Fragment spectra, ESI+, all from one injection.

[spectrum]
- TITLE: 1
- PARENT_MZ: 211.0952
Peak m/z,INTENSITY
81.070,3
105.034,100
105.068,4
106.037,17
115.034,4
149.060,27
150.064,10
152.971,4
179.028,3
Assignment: Tentatively 2-(2-Hydroxyethoxy)ethyl benzoate, O=C(OCCOCCO)c1ccccc1 (C11H14O4, [M+H]+). This scan alone may not settle the call. (p = 0.69). Retention time: 3.7 min.
Candidates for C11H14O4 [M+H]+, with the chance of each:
  2-(2-Hydroxyethoxy)ethyl benzoate, O=C(OCCOCCO)c1ccccc1, p=69%
  none of these, p=31%
Assigned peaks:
  105.034 C7H5O+
  149.060 C9H9O2+ loss of C2H6O2

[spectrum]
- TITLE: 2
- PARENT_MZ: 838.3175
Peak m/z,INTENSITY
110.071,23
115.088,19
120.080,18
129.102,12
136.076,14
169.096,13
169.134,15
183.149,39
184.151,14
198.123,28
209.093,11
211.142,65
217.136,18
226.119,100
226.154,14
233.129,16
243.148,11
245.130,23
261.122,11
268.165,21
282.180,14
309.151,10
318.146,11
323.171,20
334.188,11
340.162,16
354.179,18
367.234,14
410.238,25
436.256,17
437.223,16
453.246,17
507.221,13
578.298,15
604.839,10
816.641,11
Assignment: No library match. Formula: undetermined. Fragments with one fitting formula: 169.134 C9H17N2O+, 136.076 C8H10NO+, 120.080 C8H10N+. Commonly read as 120.080 (phenylalanine immonium), though other structures fit. Retention time: 5.0 min.

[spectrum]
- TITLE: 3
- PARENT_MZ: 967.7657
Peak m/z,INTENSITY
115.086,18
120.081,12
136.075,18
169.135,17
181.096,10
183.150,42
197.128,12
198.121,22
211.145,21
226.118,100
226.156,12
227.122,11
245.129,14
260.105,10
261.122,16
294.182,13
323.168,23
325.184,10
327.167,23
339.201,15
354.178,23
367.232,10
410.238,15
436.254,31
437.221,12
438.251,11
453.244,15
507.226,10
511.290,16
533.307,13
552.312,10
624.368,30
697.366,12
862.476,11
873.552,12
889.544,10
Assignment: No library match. Formula: undetermined. Fragments with one fitting formula: 120.081 C8H10N+, 115.086 C5H11N2O+. Retention time: 5.1 min.

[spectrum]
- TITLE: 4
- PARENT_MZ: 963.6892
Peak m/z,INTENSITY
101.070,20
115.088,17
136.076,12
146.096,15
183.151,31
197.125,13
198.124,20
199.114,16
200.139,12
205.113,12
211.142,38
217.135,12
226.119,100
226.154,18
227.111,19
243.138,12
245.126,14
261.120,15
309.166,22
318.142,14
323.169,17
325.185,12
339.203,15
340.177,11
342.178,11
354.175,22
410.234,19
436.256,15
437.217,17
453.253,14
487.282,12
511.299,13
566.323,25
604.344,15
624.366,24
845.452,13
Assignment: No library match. Formula: undetermined. Fragments with one fitting formula: 146.096 C10H12N+, 136.076 C8H10NO+. Retention time: 5.2 min.

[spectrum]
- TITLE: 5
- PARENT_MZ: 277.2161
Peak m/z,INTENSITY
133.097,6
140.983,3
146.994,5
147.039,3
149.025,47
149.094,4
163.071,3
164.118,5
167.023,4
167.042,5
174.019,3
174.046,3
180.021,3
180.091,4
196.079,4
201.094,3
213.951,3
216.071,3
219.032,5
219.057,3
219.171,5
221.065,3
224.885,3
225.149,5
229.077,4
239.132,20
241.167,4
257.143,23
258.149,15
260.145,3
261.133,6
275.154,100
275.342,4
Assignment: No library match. Formula: undetermined. Retention time: 6.9 min.

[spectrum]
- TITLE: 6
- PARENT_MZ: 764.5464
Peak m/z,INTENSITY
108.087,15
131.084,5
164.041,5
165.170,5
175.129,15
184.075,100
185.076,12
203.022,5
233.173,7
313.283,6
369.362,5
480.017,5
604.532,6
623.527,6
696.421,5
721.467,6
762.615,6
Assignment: Ion formula probably C40H79NO10P+. Likely class: Glycerophospholipids. This scan alone may not settle the call. (p = 0.78). Retention time: 9.6 min.
Assigned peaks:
  184.075 C12H10NO+
  604.532 C38H70NO4+
  623.527 C38H71O6+

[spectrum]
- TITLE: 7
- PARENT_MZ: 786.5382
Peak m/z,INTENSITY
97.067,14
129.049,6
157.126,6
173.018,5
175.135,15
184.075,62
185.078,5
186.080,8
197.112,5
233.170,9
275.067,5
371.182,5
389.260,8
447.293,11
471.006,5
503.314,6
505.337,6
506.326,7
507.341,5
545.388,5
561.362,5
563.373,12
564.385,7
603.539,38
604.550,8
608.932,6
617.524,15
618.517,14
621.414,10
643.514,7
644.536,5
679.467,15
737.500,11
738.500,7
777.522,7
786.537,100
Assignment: Ion formula probably C44H78NNaO7P+. This ion alone may not settle the call. (p = 0.64). Retention time: 9.6 min.
Assigned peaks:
  175.135 C12H17N+•
  184.075 C12H10NO+
  503.314 C26H48O7P+
  507.341 C24H53NaO7P+
  603.539 C42H69NO+•
  786.537 C44H78NNaO7P+ (precursor)

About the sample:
Source: Homo sapiens
Acquired on: maXis
Study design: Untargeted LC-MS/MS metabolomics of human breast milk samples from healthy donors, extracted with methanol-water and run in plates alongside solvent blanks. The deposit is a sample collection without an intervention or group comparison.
Method: positive ESI, C18 RP-UPLC, maXis Impact, 5 uL injection
Extract: methanol-water (4:1)
Clinical group: healthy
Material: breast milk
